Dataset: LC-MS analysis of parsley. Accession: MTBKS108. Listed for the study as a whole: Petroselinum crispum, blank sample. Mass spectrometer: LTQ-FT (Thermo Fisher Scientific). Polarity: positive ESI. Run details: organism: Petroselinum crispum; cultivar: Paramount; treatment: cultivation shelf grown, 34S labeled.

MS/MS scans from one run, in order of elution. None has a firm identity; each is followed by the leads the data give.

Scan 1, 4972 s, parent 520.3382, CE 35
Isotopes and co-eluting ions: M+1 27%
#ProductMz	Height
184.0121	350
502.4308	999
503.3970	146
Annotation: Ion formula probably C26H51NO7P+. This scan alone may not settle the call. Much of the strong signal is not assigned to this ion.

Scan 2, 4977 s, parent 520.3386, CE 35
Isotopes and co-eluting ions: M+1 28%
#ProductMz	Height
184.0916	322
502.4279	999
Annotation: Ion formula probably C26H51NO7P+. This scan alone may not settle the call. Much of the strong signal is not assigned to this ion.

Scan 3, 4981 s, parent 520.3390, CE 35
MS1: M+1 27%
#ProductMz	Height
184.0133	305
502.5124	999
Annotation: Ion formula probably C26H51NO7P+. This scan alone may not settle the call. Much of the strong signal is not assigned to this ion.

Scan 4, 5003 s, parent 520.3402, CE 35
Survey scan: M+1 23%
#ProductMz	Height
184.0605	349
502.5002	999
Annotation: Ion formula probably C26H51NO7P+. This scan alone may not settle the call. Much of the strong signal is not assigned to this ion.

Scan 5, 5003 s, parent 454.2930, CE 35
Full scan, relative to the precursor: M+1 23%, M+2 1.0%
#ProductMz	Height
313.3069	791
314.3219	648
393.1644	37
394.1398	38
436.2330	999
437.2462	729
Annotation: Ion formula probably C21H45NO7P+. Much of the strong signal is not assigned to this ion.

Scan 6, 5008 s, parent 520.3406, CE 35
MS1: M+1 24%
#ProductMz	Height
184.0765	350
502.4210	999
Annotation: Ion formula probably C26H51NO7P+. This scan alone may not settle the call. Much of the strong signal is not assigned to this ion.

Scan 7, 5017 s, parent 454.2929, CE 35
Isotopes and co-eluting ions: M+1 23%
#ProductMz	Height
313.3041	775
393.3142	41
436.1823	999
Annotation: Ion formula probably C21H45NO7P+. This scan alone may not settle the call. Much of the strong signal is not assigned to this ion.

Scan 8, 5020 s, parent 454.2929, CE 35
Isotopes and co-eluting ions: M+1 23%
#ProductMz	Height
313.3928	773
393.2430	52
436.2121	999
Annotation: Ion formula probably C21H45NO7P+. Much of the strong signal is not assigned to this ion.

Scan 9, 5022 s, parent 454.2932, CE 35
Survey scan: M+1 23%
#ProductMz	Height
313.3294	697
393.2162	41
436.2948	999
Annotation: Ion formula probably C21H45NO7P+. Much of the strong signal is not assigned to this ion.

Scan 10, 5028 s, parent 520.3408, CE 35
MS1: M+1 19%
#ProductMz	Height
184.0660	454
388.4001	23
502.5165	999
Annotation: Ion formula probably C26H51NO7P+. This scan alone may not settle the call. Much of the strong signal is not assigned to this ion.

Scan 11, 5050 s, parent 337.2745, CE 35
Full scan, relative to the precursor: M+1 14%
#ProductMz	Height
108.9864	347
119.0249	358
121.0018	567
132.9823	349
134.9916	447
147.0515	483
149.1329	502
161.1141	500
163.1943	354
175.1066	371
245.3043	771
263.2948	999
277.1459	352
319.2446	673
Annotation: Ion formula probably C21H37O3+. This scan alone may not settle the call. Much of the strong signal is not assigned to this ion.

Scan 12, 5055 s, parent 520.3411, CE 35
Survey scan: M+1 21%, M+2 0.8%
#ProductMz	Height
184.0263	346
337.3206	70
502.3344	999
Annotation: Ion formula probably C26H51NO7P+. This scan alone may not settle the call.

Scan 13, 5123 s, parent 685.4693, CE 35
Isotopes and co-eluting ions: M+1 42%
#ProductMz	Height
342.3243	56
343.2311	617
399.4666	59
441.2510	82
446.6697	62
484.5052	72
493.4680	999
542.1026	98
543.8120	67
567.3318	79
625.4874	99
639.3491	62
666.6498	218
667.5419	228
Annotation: Ion formula probably C41H65O8+. This scan alone may not settle the call. Much of the strong signal is not assigned to this ion.

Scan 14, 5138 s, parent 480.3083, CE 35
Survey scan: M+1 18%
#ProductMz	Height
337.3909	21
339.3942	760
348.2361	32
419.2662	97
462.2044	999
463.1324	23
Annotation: Ion formula probably C23H47NO7P+. This scan alone may not settle the call. Much of the strong signal is not assigned to this ion.

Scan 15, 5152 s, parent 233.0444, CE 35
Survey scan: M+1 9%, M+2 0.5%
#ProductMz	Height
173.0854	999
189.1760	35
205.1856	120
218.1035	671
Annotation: Likely inorganic or metal-containing ion. This scan alone may not settle the call.

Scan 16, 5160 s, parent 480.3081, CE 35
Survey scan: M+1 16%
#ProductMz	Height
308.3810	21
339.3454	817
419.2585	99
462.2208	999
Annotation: Ion formula probably C23H47NO7P+. This scan alone may not settle the call. Much of the strong signal is not assigned to this ion.

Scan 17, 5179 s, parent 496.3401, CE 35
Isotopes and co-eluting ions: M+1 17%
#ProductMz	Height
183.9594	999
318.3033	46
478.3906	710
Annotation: Ion formula probably C24H51NO7P+. Much of the strong signal is not assigned to this ion.

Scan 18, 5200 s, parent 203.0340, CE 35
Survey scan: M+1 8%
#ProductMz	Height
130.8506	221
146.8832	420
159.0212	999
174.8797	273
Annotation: Likely inorganic or metal-containing ion.

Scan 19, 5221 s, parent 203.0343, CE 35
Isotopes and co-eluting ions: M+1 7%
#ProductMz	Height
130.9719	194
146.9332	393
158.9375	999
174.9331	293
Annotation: Likely inorganic or metal-containing ion.

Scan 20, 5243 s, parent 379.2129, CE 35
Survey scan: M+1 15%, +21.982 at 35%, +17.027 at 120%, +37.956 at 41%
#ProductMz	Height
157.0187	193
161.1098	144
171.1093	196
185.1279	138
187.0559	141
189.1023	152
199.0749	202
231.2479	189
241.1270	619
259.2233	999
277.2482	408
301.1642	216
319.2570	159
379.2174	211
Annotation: No annotation.

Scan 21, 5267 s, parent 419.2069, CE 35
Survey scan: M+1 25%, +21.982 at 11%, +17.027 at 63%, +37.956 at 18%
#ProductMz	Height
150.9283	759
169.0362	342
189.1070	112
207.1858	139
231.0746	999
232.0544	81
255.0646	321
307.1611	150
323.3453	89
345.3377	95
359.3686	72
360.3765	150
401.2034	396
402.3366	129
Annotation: Ion formula probably C24H27N4O3+.

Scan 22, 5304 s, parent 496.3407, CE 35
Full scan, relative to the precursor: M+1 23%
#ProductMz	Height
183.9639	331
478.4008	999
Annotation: Ion formula probably C24H51NO7P+. This scan alone may not settle the call. Much of the strong signal is not assigned to this ion.

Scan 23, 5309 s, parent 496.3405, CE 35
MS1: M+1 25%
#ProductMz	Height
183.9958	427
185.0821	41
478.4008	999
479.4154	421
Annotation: Ion formula probably C24H51NO7P+. This scan alone may not settle the call. Much of the strong signal is not assigned to this ion.

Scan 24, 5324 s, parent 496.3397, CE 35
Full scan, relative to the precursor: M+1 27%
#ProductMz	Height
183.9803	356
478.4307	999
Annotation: Ion formula probably C24H51NO7P+. This scan alone may not settle the call. Much of the strong signal is not assigned to this ion.

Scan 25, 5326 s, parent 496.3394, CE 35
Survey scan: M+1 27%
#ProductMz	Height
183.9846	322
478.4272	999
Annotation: Ion formula probably C24H51NO7P+. This scan alone may not settle the call. Much of the strong signal is not assigned to this ion.

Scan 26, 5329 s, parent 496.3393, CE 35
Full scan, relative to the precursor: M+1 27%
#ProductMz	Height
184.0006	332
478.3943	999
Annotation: Ion formula probably C24H51NO7P+. This scan alone may not settle the call. Much of the strong signal is not assigned to this ion.

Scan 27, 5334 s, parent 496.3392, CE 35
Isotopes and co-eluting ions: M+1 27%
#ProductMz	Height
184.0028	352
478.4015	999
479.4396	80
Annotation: Ion formula probably C24H51NO7P+. Much of the strong signal is not assigned to this ion.

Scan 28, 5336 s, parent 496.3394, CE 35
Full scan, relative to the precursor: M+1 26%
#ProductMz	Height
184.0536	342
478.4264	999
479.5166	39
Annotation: Ion formula probably C24H51NO7P+. This scan alone may not settle the call. Much of the strong signal is not assigned to this ion.

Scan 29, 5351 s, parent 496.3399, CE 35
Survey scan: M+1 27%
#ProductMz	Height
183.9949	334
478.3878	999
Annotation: Ion formula probably C24H51NO7P+. This scan alone may not settle the call. Much of the strong signal is not assigned to this ion.
